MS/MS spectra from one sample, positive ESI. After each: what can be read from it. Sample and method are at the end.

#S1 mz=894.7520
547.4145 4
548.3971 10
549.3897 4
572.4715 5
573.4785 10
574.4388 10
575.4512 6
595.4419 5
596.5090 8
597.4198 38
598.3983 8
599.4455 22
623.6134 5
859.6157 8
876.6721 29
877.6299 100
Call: Fragment formulas: 597.4198 C37H57O6+, 596.5090 C39H66NO3+, 548.3971 C32H54NO6+. Best ion formula, uncertain: C57H100NO6+. Much of the strong signal is not assigned to this ion. Retention 1221 s.

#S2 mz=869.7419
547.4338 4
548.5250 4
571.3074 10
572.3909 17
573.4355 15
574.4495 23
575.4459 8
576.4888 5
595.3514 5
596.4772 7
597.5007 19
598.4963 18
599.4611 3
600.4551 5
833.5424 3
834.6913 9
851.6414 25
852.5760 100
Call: Best ion formula, uncertain: C55H98NO6+. What was isolated is the M+1 isotope of that ion. Retention 1236 s.

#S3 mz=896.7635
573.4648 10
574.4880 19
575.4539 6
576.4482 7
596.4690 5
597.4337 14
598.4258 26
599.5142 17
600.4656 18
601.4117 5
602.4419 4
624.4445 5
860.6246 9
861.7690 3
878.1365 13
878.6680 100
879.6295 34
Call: Best ion formula, uncertain: C57H102NO6+. A better scan would help confirm this. Much of the strong signal is not assigned to this ion. Retention 1250 s.

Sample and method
Source: Mus musculus
MS platform: LTQ-FT Thermo Scientific
This injection: treatment: fed normal chow diet; method: phospholipid positive mode LC-MS, FT-ICR; material: hepatocyte lipid droplets; genotype: wild type
Project: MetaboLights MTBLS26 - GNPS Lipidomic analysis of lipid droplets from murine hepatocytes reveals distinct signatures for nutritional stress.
